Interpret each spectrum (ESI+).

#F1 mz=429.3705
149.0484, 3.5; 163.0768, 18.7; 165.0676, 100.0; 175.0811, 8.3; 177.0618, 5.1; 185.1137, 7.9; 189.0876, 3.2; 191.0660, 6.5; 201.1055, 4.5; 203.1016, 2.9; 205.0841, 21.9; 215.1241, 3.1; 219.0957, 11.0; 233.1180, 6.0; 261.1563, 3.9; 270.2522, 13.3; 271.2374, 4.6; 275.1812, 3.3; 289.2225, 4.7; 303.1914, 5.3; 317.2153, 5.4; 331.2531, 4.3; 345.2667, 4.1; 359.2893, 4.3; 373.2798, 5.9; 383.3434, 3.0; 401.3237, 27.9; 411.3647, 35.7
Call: Tentative composition C29H49O2+. Much of the strong signal is not assigned to this ion. It comes off at 32.5 min.

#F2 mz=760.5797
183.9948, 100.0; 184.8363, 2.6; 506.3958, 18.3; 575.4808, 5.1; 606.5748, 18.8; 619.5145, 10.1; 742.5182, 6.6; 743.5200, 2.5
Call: Tentative composition C42H83NO8P+. This scan alone may not settle the call. It comes off at 32.6 min.

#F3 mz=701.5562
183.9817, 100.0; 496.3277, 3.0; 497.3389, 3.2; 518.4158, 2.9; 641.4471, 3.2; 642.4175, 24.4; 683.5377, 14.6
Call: Tentative composition C39H78N2O6P+. This scan alone may not settle the call. Much of the strong signal is not assigned to this ion. It comes off at 32.6 min.

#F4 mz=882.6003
183.9873, 15.2; 185.0197, 5.5 "C4H10O6P+"; 282.9433, 31.9; 544.3463, 6.0 "C28H50NO9+"; 600.5444, 8.9 "C36H75NO3P+"; 604.2734, 6.7; 619.5345, 22.0; 621.5554, 20.9; 622.5156, 93.9 "C34H73NO6P+"; 623.4731, 24.4 "C36H65NO7+•"; 648.5602, 5.3; 659.5195, 22.5; 683.6985, 12.8; 697.1899, 8.0; 699.5419, 14.0 "C44H76O4P+ (loss of CH13NO9)"; 723.5428, 10.4; 724.5581, 7.0 "C42H79NO6P+ (loss of C3H10O7)"; 739.5346, 15.3 "C42H75O10+ (loss of C3H14NO3P)"; 795.4951, 24.3 "C40H76O13P+ (loss of C5H13N)"; 796.6156, 5.8; 808.4467, 9.4; 822.3141, 9.6; 823.5986, 5.5 "C44H88O11P+ (loss of CHNO2)"; 836.5859, 16.5; 846.3553, 5.8; 856.9316, 6.9; 864.6164, 100.0; 865.6108, 21.1
Call: Tentative composition C45H89NO13P+. This ion alone may not settle the call. Confidence 0.83. It comes off at 32.6 min.

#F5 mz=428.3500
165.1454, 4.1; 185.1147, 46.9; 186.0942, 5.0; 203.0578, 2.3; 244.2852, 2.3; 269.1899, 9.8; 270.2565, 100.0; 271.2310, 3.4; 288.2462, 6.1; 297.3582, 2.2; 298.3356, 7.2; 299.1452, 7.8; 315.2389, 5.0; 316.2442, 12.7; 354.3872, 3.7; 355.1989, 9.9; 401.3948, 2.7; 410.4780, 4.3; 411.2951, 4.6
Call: Tentative composition C28H46NO2+. This scan alone may not settle the call. It comes off at 32.7 min.

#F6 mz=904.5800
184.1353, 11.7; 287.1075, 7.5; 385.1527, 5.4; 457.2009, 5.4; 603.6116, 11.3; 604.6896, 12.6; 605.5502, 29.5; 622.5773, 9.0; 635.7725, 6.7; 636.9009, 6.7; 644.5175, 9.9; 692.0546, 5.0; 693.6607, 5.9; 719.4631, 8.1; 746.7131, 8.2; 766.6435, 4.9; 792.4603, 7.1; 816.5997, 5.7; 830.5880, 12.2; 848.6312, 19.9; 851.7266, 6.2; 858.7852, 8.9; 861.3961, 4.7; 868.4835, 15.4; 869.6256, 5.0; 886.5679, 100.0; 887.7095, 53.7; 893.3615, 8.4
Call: Tentative composition C45H88NNaO13P+. This ion alone may not settle the call. It comes off at 32.7 min.

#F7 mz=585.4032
417.2163, 19.9 "C24H34O4P+ (loss of C12H24)"; 473.2791, 100.0 "C28H42O4P+ (loss of C8H16)"; 529.3410, 29.4 "C32H50O4P+ (loss of C4H8)"; 585.4025, 2.7 "C36H58O4P+ precursor"
Call: Tentative composition C36H58O4P+. Likely class: Benzene and substituted derivatives. Confidence 0.60. It comes off at 32.8 min.

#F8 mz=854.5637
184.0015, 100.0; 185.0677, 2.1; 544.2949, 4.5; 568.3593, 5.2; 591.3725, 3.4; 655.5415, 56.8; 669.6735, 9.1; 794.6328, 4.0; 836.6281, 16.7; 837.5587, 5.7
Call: Tentatively the lipid PC 42:10 (C50H80NO8P, [M+H]+). This scan alone may not settle the call. Confidence 0.68. It comes off at 33.0 min.

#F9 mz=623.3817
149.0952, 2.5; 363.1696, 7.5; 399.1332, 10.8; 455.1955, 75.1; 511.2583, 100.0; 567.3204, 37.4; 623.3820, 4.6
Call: Mass differences fit C4H8 to 567.3204. Ranked ion formulas (unconfirmed): C38H56O5P+ (100% of fragment height). It comes off at 33.1 min.

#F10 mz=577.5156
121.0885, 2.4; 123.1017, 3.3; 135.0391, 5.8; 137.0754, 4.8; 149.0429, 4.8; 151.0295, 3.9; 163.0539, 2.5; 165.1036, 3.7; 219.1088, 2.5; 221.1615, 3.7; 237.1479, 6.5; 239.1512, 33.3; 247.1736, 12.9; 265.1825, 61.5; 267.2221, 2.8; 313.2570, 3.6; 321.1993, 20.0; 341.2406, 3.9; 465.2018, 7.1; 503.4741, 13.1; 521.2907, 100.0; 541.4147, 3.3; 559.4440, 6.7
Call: Ion formula C37H69O4+; adduct and structure open. This scan alone may not settle the call. Much of the strong signal is not assigned to this ion. It comes off at 33.1 min.

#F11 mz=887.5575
269.2372, 2.2; 282.9579, 32.5; 341.2903, 4.2; 343.2575, 3.0; 545.6121, 2.1; 563.5731, 2.1; 605.5003, 15.0 "C38H70O3P+"; 627.5444, 100.0; 645.5767, 2.4; 704.4732, 6.4; 869.6505, 4.3
Call: Tentatively the lipid PI 38:4 (C47H83O13P, [M+H]+). This scan alone may not settle the call. Confidence 0.58. It comes off at 33.2 min.

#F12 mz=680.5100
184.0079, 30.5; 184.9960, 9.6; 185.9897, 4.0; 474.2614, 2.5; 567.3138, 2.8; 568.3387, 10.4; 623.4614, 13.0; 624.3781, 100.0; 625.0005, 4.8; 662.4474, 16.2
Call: Tentative composition C36H73NO8P+. The selected precursor is its M+2 isotope peak. It comes off at 33.2 min.

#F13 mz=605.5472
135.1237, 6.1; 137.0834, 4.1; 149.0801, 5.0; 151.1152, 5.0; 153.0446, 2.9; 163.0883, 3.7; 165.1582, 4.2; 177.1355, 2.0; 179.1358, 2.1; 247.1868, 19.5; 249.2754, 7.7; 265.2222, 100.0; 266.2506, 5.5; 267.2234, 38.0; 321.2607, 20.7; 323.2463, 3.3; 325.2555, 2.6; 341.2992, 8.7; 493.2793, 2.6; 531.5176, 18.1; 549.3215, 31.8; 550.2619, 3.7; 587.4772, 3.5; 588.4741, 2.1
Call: Ion formula C39H73O4+; adduct and structure open. This scan alone may not settle the call. It comes off at 33.3 min.

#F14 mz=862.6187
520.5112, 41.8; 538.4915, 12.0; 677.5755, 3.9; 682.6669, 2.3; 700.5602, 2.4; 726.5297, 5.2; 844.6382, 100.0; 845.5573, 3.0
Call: Tentative composition C46H88NO13+. This scan alone may not settle the call. Much of the strong signal is not assigned to this ion. It comes off at 33.5 min.

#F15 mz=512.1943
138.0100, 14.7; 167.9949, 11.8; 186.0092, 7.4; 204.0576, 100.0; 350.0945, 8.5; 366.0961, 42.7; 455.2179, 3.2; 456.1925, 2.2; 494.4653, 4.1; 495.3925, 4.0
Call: Ion formula C20H34NO14+; adduct and structure open. This scan alone may not settle the call. It comes off at 33.5 min.

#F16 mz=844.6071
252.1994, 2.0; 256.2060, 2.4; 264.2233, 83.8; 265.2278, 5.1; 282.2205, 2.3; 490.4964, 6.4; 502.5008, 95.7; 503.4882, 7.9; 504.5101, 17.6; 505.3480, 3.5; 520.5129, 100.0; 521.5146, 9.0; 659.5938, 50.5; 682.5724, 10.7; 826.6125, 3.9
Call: Ion formula C46H86NO12+; adduct and structure open. This scan alone may not settle the call. It comes off at 33.5 min.

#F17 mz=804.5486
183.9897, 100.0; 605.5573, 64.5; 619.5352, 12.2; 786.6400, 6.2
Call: Tentative composition C46H79NO8P+. This scan alone may not settle the call. Much of the strong signal is not assigned to this ion. It comes off at 33.6 min.

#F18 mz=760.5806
184.0388, 100.0 "C11H6NO2+"; 506.4075, 11.4; 522.4004, 7.0; 575.4810, 5.5; 606.5533, 19.8 "C35H77NO4P+ (loss of C7H6O4)"; 619.5284, 4.0 "C39H71O5+ (loss of C3H12NO3P)"; 701.4852, 2.5; 742.5981, 12.7; 743.5377, 2.6
Call: Tentative composition C42H83NO8P+. Likely class: Glycerophospholipids. Confidence 0.86. It comes off at 33.6 min.

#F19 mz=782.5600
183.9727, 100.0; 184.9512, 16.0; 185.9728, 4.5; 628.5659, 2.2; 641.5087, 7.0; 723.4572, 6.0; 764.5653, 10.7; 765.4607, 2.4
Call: Tentative composition C42H82NNaO8P+. This ion alone may not settle the call. Confidence 0.75. It comes off at 33.6 min.

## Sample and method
Organism or sample type: Homo sapiens
Instrument: LTQ Orbitrap Velos
Preparation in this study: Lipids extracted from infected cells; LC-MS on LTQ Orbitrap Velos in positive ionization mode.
Material: cells
Strain: 2B4
Treatment: mock infection
Dose: MOI 5
Time: 48 h post-infection
Method: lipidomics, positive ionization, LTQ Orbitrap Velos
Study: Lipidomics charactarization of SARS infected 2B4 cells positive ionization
Tags: proteomics
